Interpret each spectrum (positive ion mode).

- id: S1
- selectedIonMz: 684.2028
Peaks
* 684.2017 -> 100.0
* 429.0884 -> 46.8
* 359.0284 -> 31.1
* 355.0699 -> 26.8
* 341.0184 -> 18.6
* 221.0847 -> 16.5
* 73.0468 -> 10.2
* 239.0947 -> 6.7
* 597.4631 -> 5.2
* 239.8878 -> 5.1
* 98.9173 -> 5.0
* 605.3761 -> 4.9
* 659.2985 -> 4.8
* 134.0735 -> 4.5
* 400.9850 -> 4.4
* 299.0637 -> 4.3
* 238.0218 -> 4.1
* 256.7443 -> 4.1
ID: Reads as siloxane background ion. RT = 4.2 min Collision energy 21.

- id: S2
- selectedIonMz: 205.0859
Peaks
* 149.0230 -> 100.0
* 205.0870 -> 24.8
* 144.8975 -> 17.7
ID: The ion is C12H13O3+. A better scan would help confirm this. RT = 4.2 min Collision energy 21.
Structure candidates for C12H14O4 [M+H-H2O]+, most likely first: Diethyl phthalate, CCOC(=O)c1ccccc1C(=O)OCC 0.30 | Monobutyl phthalate, CCCCOC(=O)c1ccccc1C(=O)O 0.05 | none of these 0.65
Annotated peaks: 205.0870 precursor | 149.0230 C8H5O3+

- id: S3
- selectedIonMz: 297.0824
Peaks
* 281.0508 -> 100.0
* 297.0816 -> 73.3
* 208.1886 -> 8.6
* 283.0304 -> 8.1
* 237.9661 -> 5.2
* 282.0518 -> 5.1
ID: Reads as siloxane background ion. RT = 4.1 min Collision energy 21.

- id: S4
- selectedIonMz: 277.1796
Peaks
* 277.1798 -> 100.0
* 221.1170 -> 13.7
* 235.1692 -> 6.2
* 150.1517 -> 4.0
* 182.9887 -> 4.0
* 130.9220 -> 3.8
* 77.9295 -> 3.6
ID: Best ion formula, uncertain: C17H25O3+. RT = 4.1 min Collision energy 21.
Annotated peaks: 277.1798 precursor | 235.1692 C15H23O2+ | 221.1170 C13H17O3+

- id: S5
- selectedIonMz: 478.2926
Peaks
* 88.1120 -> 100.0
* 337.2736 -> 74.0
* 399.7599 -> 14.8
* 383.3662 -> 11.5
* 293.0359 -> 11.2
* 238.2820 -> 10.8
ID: Likely the lipid LPE 18:2 (C23H44NO7P, [M+H]+). The spectrum may be mixed. RT = 4.2 min Collision energy 21.
Annotated peaks: 337.2736 C21H37O3+ | 88.1120 C5H14N+

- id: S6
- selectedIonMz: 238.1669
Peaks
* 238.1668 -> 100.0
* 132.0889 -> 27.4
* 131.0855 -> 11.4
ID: The ion is C18H21+. What was isolated is the M+1 isotope of that ion. RT = 4.2 min Collision energy 21.

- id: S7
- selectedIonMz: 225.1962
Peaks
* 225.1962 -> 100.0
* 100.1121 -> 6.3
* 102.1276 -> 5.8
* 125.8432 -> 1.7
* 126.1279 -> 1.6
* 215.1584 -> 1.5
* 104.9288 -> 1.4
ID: [M+H]+ of C13H24N2O; best candidate, uncertain: Dicyclohexylurea, O=C(NC1CCCCC1)NC1CCCCC1. RT = 4.2 min Collision energy 21.
Structure candidates for C13H24N2O [M+H]+, most likely first: Dicyclohexylurea, O=C(NC1CCCCC1)NC1CCCCC1 0.52 | none of these 0.48
Annotated peaks: 225.1962 precursor | 126.1279 C8H16N+ | 102.1276 C6H16N+ | 100.1121 C6H14N+

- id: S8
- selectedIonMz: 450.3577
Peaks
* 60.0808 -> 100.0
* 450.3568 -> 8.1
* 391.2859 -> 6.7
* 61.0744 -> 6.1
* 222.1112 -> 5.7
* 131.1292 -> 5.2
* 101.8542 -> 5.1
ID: Best ion formula, uncertain: C27H48NO4+. RT = 4.2 min Collision energy 21.
Annotated peaks: 450.3568 precursor | 60.0808 C3H10N+

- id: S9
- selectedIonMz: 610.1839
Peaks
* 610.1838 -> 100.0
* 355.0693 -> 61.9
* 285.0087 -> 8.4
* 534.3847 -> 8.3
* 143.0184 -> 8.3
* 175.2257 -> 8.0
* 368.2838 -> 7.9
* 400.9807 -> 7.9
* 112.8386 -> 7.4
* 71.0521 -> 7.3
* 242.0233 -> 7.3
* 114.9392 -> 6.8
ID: Reads as siloxane background ion. A better scan would help confirm this. RT = 4.2 min Collision energy 21.

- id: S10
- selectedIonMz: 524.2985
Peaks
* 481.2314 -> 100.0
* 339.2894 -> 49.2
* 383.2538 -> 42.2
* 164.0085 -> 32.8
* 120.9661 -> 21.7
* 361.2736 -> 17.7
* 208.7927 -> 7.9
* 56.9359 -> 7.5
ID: Best ion formula, uncertain: C24H47NO9P+. The spectrum may be mixed. RT = 4.2 min Collision energy 21.

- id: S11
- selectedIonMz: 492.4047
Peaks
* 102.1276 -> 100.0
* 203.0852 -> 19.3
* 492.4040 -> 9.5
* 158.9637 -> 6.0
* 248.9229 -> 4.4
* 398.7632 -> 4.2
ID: [M+H]+ of C30H53NO4; a weak lead is CCCCCCNC(=O)CCC(C)C1CCC2C3C(O)CC4CC(O)CCC4(C)C3CC(O)C12C or something close to it. A better scan would help confirm this. RT = 4.2 min Collision energy 21.
Structure candidates for C30H53NO4 [M+H]+, most likely first: CCCCCCNC(=O)CCC(C)C1CCC2C3C(O)CC4CC(O)CCC4(C)C3CC(O)C12C 0.30 | CCCCCCNC(=O)CCC(C)C1CCC2C3C(O)C(O)C4CC(O)CCC4(C)C3CCC12C (in silico) 0.03 | none of these 0.67
Annotated peaks: 492.4040 precursor | 102.1276 C6H16N+

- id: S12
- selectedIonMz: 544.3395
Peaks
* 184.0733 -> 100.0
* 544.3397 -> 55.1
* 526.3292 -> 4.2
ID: Tentatively the lipid LPC 20:4 (C28H50NO7P, [M+H]+). RT = 4.1 min Collision energy 21.
Annotated peaks: 544.3397 precursor | 526.3292 C28H49NO6P+ | 184.0733 C5H15NO4P+

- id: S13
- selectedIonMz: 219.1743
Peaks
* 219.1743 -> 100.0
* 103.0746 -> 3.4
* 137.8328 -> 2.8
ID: Best ion formula, uncertain: C15H23O+. A better scan would help confirm this. RT = 4.2 min Collision energy 21.

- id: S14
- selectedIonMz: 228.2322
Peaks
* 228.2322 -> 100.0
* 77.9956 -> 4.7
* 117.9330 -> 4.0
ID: The ion is C14H30NO+. A better scan would help confirm this. RT = 4.2 min Collision energy 21.

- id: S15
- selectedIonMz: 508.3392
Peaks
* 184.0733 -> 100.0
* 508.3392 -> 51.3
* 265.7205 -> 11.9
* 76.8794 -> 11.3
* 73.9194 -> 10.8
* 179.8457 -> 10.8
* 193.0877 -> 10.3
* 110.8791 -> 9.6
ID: Tentatively the lipid LPC 17:1 (C25H50NO7P, [M+H]+). RT = 4.2 min Collision energy 21.
Annotated peaks: 508.3392 precursor | 193.0877 C14H11N+• | 184.0733 C5H15NO4P+

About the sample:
Sample origin: Homo sapiens; human cytomegalovirus
Mass spectrometer: Thermo Orbitrap Exploris 240
Preparation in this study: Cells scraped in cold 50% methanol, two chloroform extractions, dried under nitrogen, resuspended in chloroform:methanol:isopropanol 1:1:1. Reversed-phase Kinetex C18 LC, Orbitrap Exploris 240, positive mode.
Run details: dose: 100 ug/mL; method: positive mode, reversed phase C18; time: 72 hours post infection; material: cultured primary fibroblast cells; treatment: HCMV infection with phosphonoacetic acid; strain: primary human foreskin fibroblasts (HFF)
Data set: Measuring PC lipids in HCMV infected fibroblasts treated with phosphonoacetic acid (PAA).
